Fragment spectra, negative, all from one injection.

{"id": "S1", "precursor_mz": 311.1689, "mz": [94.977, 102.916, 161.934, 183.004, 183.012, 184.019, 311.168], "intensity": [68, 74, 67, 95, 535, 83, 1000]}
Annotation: C17H27O3S-; most likely C17H28O3S as [M-H]-. No structure assigned. This scan alone may not settle the call. (p = 0.93). Eluted at 21.0 min. Energy setting: 35.
Chance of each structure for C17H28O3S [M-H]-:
4-undecan-3-ylbenzenesulfonic acid, CCCCCCCCC(CC)c1ccc(S(=O)(=O)O)cc1 0.12
4-undecan-6-ylbenzenesulfonic acid, CCCCCC(CCCCC)c1ccc(S(=O)(=O)O)cc1 0.10
C11-LAS, CCCCCCC(CCCC)c1ccc(S(=O)(=O)O)cc1 0.06
4-undecan-2-ylbenzenesulfonic acid, CCCCCCCCCC(C)c1ccc(S(=O)(=O)O)cc1 0.06
something else 0.66
Annotated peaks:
183.012 = C8H7O3S-
184.019 = C8H8O3S-•
311.168 = precursor

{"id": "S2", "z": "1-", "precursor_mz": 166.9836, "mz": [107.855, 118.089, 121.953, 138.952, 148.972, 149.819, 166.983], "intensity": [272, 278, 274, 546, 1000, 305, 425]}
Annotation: Reads as inorganic or metal-containing ion. (p = 0.80). Eluted at 20.9 min. Energy setting: 35.

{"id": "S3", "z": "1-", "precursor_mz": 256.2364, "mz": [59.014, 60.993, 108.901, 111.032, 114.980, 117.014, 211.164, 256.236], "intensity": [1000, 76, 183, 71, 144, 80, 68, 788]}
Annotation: Ion formula C16H31O2-; adduct and structure open. The selected precursor is its M+1 isotope peak. (p = 0.96). Eluted at 20.9 min. Energy setting: 35.

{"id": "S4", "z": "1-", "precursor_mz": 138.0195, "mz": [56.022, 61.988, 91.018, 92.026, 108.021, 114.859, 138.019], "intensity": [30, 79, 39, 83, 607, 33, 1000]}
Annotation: Ion formula C6H4NO3-; adduct and structure open. Eluted at 20.9 min. Energy setting: 35.

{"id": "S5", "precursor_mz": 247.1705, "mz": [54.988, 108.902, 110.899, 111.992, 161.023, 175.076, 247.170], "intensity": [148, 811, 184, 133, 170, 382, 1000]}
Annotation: Ion formula C16H23O2-; adduct and structure open. This scan alone may not settle the call. Some main peaks are unassigned, so the spectrum may be mixed. The spectrum may be mixed. Eluted at 21.0 min. Energy setting: 35.

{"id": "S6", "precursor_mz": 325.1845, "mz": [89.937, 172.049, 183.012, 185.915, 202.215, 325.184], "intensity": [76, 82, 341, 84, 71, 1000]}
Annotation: Ion formula probably C18H29O3S-. This scan alone may not settle the call. (p = 0.88). Eluted at 20.9 min. Energy setting: 35.
Chance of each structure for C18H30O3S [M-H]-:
Dodecylbenzenesulfonic acid, CCCCCCCCCCCCc1ccc(S(=O)(=O)O)cc1 0.21
2-dodecylbenzenesulfonic acid, CCCCCCCCCCCCc1ccccc1S(=O)(=O)O 0.08
4-dodecan-3-ylbenzenesulfonic acid, CCCCCCCCCC(CC)c1ccc(S(=O)(=O)O)cc1 0.08
something else 0.63
Annotated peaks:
183.012 = C8H7O3S-
325.184 = precursor

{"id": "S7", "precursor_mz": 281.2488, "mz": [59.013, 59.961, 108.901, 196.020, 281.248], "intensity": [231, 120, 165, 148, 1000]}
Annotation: Ion formula probably C18H33O2-. This scan alone may not settle the call. Eluted at 20.9 min. Energy setting: 35.

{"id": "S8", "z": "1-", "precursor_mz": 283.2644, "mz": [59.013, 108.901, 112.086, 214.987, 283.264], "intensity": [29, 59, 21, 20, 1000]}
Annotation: C18H35O2-; most likely C18H36O2 as [M-H]-. No structure assigned. Eluted at 20.9 min. Energy setting: 35.

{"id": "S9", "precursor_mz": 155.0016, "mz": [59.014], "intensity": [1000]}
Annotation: Ion formula probably C3H7O5S-. This spectrum alone may not be enough to confirm it. (p = 0.76). Eluted at 20.9 min. Energy setting: 35.
Chance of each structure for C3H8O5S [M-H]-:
LLQ, O=S(=O)(O)CC(O)CO 0.45
2,2-dihydroxypropane-1-sulfonic acid, CC(O)(O)CS(=O)(=O)O 0.03
something else 0.52
Annotated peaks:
59.014 = C2H3O2- (loss of CH4O3S)

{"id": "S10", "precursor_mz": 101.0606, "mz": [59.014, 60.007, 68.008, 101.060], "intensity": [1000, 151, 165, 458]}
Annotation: Ion formula probably C5H9O2-. (p = 0.59). Eluted at 20.9 min. Energy setting: 35.
Annotated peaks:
59.014 = C2H3O2- (loss of C3H6)
101.060 = precursor

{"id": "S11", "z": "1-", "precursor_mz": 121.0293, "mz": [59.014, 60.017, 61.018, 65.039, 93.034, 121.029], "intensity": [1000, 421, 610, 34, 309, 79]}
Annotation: C7H5O2-; most likely C7H6O2 as [M-H]-. No structure assigned. Eluted at 20.9 min. Energy setting: 35.

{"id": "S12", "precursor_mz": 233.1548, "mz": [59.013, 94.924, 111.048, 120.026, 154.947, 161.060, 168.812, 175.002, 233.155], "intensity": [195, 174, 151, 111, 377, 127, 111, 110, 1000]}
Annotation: Ion formula probably C15H21O2-. Eluted at 21.0 min. Energy setting: 35.

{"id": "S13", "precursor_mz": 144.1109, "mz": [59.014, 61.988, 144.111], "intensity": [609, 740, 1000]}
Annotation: Ion formula probably C8H15O2-. The selected precursor is its M+1 isotope peak. Eluted at 20.9 min. Energy setting: 35.

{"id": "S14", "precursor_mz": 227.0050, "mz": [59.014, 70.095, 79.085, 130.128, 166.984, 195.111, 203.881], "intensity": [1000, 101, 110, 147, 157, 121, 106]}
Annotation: Candidate ion formulas, none certain: C6H11O5S2- (45% of fragment height). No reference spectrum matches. The spectrum may be mixed. Eluted at 21.0 min. Energy setting: 35.

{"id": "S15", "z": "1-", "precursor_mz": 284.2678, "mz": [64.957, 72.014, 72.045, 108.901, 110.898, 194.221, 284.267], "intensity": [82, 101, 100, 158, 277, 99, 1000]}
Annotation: Ion formula probably C18H35O2-. The selected precursor is its M+1 isotope peak. Eluted at 20.9 min. Energy setting: 35.

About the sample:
Organism or sample type: Vibrio cholerae
MS platform: Thermo Fusion Orbitrap
Method: hilic neg
Material: bacterial cells
Strain: N16961 background
Sample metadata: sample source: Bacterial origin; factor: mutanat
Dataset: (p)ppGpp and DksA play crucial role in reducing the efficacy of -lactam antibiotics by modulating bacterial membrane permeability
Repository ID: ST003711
